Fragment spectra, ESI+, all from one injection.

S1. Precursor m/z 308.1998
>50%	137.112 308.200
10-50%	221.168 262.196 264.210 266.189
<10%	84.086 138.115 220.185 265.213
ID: Tentative composition C16H26N3O3+. A better scan would help confirm this. RT = 2.5 min

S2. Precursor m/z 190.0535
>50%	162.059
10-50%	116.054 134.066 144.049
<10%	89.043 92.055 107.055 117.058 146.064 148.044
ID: Likely metal adduct ion. RT = 2.6 min

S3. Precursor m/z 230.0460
>50%	162.060 [C6H12NO2S+ (CHNaO2 lost)]
10-50%	70.072 84.087 86.101 116.075 144.047 [C4H11NNaOS+ (C3H2O3 lost)] 145.054 163.061 220.030 228.058
ID: C7H13NNaO4S+; most likely C7H13NO4S as [M+Na]+. No structure assigned. Likely class: Carboxylic acids and derivatives. This ion alone may not settle the call. RT = 2.6 min

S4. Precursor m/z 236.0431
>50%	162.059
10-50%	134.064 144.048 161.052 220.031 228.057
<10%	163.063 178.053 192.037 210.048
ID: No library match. Tentative formulas, best first: C8H14NO3S2+ (score 0.13, explains 56%). RT = 2.6 min

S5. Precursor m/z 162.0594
>50%	116.054 [C5H10NS+ (CH2O2 lost)] 144.050 [C6H10NOS+ (H2O lost)]
10-50%	89.044 107.054 117.061 134.065 [C5H12NOS+ (CO lost)] 162.060 [precursor]
<10%	106.070 [C4H12NS+ (C2O2 lost)] 133.057 145.054
ID: C6H12NO2S+; most likely C6H11NO2S as [M+H]+. No structure assigned. A better scan would help confirm this. RT = 2.7 min

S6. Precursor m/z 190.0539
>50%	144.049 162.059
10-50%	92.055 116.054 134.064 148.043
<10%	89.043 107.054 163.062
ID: Likely metal adduct ion. RT = 2.7 min

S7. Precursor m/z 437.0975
>50%	230.046 [C12H8NO4+]
10-50%	162.059 231.049 282.032
<10%	163.063 190.054 208.064 264.021
ID: Tentative composition C20H18N2NaO8+. RT = 2.7 min

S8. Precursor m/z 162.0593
>50%	116.054 [C5H10NS+ (CH2O2 lost)] 144.050 [C6H10NOS+ (H2O lost)]
10-50%	89.044 107.054 117.060 134.064 [C5H12NOS+ (CO lost)] 162.060 [precursor]
<10%	106.071 133.057 145.055
ID: C6H12NO2S+; most likely C6H11NO2S as [M+H]+. No structure assigned. A better scan would help confirm this. RT = 2.7 min

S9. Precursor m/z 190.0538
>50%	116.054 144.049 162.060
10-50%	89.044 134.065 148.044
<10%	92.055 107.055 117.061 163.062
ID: Likely metal adduct ion. RT = 2.7 min

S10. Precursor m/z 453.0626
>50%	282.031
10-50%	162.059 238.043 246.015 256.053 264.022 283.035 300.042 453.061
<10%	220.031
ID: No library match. Tentative formulas, best first: C18H17N2O10S+ (score 0.14, explains 95%). RT = 2.7 min

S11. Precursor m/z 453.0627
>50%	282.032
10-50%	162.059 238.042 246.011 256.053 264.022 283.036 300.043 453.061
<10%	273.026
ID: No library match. Tentative formulas, best first: C18H17N2O10S+ (score 0.10, explains 90%). RT = 2.7 min

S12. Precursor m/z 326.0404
>50%	233.040 246.048 261.035 279.998 [C9H6N5O2S2+ (C2H6O lost)] 308.030 [C11H10N5O2S2+ (H2O lost)]
10-50%	162.059 232.032 260.027 295.022 [C10H9N5O2S2+•] 326.041 [precursor]
ID: Likely Urothion, CSc1c(C(O)CO)sc2nc3nc(N)[nH]c(=O)c3nc12 (C11H11N5O3S2, [M+H]+). RT = 2.7 min.
Ranked candidates for C11H11N5O3S2 [M+H]+: Urothion, CSc1c(C(O)CO)sc2nc3nc(N)[nH]c(=O)c3nc12 (0.80); other (0.20)

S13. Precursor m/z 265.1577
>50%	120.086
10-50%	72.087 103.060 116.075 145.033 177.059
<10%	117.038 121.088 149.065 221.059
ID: C14H21N2O3+; most likely C14H20N2O3 as [M+H]+. No structure assigned. Some main peaks are unassigned, so the spectrum may be mixed. RT = 2.8 min

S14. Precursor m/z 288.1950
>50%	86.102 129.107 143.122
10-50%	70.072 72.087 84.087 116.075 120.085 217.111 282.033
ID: Tentative composition C13H26N3O4+. A better scan would help confirm this. Some main peaks are unassigned, so the spectrum may be mixed. RT = 2.8 min

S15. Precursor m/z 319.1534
>50%	277.133 [C13H17N4O3+ (CH2N2 lost)]
10-50%	231.079 [C12H11N2O3+ (C2H8N4 lost)] 259.122 [C13H15N4O2+ (CH4N2O lost)] 284.117 [C14H14N5O2+ (H2O + NH3 lost)] 302.127 [C14H16N5O3+ (NH3 lost)] 319.152 [precursor]
<10%	132.049 150.060 233.142 [C12H17N4O+ (C2H2N2O2 lost)] 278.136
ID: Tentative composition C14H19N6O3+. A better scan would help confirm this. RT = 2.9 min

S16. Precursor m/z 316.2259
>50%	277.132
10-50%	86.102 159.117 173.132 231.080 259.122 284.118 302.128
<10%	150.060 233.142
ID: Tentative composition C15H30N3O4+. A better scan would help confirm this. Some main peaks are unassigned, so the spectrum may be mixed. RT = 2.9 min

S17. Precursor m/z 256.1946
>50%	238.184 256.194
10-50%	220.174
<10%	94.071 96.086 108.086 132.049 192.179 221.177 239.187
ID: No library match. No confident formula. Neutral losses: H2O to 238.184, 2 H2O to 220.174. RT = 2.9 min

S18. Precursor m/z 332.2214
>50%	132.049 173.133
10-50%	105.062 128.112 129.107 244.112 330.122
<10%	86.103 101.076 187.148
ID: Tentative composition C15H30N3O5+. The call may need more than this one scan. Some main peaks are unassigned, so the spectrum may be mixed. RT = 2.9 min

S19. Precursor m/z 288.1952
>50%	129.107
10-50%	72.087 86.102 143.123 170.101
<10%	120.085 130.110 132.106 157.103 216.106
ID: C13H26N3O4+; most likely C13H25N3O4 as [M+H]+. No structure assigned. Some main peaks are unassigned, so the spectrum may be mixed. RT = 2.9 min

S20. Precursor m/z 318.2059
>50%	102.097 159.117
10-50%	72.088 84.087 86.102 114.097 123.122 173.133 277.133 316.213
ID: Tentative composition C14H28N3O5+. A better scan would help confirm this. Some main peaks are unassigned, so the spectrum may be mixed. RT = 2.9 min

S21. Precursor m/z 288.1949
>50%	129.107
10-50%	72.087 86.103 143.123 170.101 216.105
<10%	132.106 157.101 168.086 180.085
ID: C13H26N3O4+; most likely C13H25N3O4 as [M+H]+. No structure assigned. Some main peaks are unassigned, so the spectrum may be mixed. RT = 3.0 min

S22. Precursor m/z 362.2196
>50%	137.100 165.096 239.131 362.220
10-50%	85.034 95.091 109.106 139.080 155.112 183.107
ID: Tentative composition C17H32NO7+. Some main peaks are unassigned, so the spectrum may be mixed. RT = 3.0 min

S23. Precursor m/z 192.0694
>50%	128.054 [C6H10NS+ (CH2O2 + H2O lost)] 146.065 [C6H12NOS+ (CH2O2 lost)]
<10%	118.070 [C5H12NS+ (C2H2O3 lost)] 129.054 [C6H9O3+ (CH5NS lost)] 132.049 [C5H10NOS+ (C2H4O2 lost)] 147.068
ID: Tentatively N-acetyl-dl-methionine, CSCCC(NC(C)=O)C(=O)O (C7H13NO3S, [M+H]+). Likely class: Carboxylic acids and derivatives. RT = 3.0 min.
Ranked candidates for C7H13NO3S [M+H]+: N-acetyl-dl-methionine, CSCCC(NC(C)=O)C(=O)O (0.52); CC(=O)CNC(CCS)C(=O)O (0.05); other (0.43)

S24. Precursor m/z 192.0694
>50%	128.054 [C6H10NS+ (CH2O2 + H2O lost)] 146.065 [C6H12NOS+ (CH2O2 lost)]
10-50%	132.049 [C5H10NOS+ (C2H4O2 lost)]
<10%	118.070 [C5H12NS+ (C2H2O3 lost)] 129.055 147.068
ID: Tentatively N-acetyl-dl-methionine, CSCCC(NC(C)=O)C(=O)O (C7H13NO3S, [M+H]+). Likely class: Carboxylic acids and derivatives. RT = 3.0 min.
Ranked candidates for C7H13NO3S [M+H]+: N-acetyl-dl-methionine, CSCCC(NC(C)=O)C(=O)O (0.52); CC(=O)CNC(CCS)C(=O)O (0.05); other (0.43)

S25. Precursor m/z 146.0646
>50%	128.054 [C6H10NS+ (H2O lost)]
10-50%	117.062 129.053 146.065 [precursor]
<10%	91.060 101.043 [C5H9S+ (CH3NO lost)] 105.051 118.069 [C5H12NS+ (CO lost)] 130.067 132.048 [C5H10NOS+ (CH2 lost)]
ID: C6H12NOS+; most likely C6H11NOS as [M+H]+. No structure assigned. A better scan would help confirm this. RT = 3.0 min

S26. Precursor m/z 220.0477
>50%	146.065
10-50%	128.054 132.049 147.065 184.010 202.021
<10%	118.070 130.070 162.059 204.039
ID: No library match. Tentative formulas, best first: C8H14NO2S2+ (score 0.49, explains 59%). RT = 3.1 min

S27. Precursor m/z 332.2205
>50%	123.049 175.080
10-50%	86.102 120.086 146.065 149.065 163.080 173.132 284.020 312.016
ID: Tentative composition C15H30N3O5+. A better scan would help confirm this. Some main peaks are unassigned, so the spectrum may be mixed. RT = 3.1 min

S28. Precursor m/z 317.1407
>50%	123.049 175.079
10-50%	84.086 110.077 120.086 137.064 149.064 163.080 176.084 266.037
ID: Tentative composition C18H21O5+. A better scan would help confirm this. Some main peaks are unassigned, so the spectrum may be mixed. RT = 3.2 min

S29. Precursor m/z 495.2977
>50%	495.298 [precursor]
10-50%	421.214 [C25H29N2O4+ (C3H10N2 lost)] 466.272 [C27H36N3O4+ (CH3N lost)] 467.275 478.272 [C28H36N3O4+ (NH3 lost)]
<10%	112.117 155.122 225.094 452.256 [C26H34N3O4+ (C2H5N lost)] 479.274
ID: C28H39N4O4+; most likely C28H38N4O4 as [M+H]+. No structure assigned. Likely class: Macrolactams. RT = 3.2 min.
Ranked candidates for C28H38N4O4 [M+H]+: O=C1CC2NCCCNCCCCN(CCCN1)C(=O)CCc1ccc(O)c(c1)Oc1ccc2cc1 (in silico) (0.17); other (0.83)

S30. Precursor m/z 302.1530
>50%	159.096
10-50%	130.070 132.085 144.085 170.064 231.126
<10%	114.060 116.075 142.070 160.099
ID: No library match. Tentative formulas, best first: C13H24N3O3S+ (score 0.30, explains 64%). RT = 3.2 min

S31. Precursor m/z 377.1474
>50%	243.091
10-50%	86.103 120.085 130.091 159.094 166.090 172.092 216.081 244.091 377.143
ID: Tentatively Riboflavin, Cc1cc2nc3c(=O)[nH]c(=O)nc-3n(CC(O)C(O)C(O)CO)c2cc1C (C17H20N4O6, [M+H]+). RT = 3.2 min

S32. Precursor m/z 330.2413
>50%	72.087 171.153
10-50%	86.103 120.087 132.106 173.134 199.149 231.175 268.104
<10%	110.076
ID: Tentative composition C16H32N3O4+. Some main peaks are unassigned, so the spectrum may be mixed. RT = 3.2 min

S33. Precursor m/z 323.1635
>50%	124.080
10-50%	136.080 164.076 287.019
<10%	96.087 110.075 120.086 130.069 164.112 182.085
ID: Tentative composition C16H23N2O5+. A better scan would help confirm this. Some main peaks are unassigned, so the spectrum may be mixed. RT = 3.2 min

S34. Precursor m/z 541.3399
>50%	191.074 [C14H9N+•] 541.340 [precursor]
10-50%	129.144 248.132 [C17H16N2+•] 377.257 [C20H33N4O3+ (C10H12O2 lost)]
<10%	112.118 192.078 319.205 [C18H27N2O3+] 362.248 378.262
ID: C30H45N4O5+; most likely C30H44N4O5 as [M+H]+. No structure assigned. RT = 3.3 min

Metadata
Organism or sample type: Mus musculus
Mass spectrometer: impact
Preparation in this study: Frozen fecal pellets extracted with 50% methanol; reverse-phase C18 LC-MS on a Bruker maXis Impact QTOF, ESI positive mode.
Run details: extract: 50% methanol; method: LC-MS C18 positive ESI, maXis Impact; health: Chagas disease (infected); latitude and longitude as deposited: 32.84 N, 117.26 W; treatment: Trypanosoma cruzi infection (CL+Luc); material: feces; time: day 14 post-infection; infection phase: post
Tags: Chagas, fecal, Trypanosoma cruzi
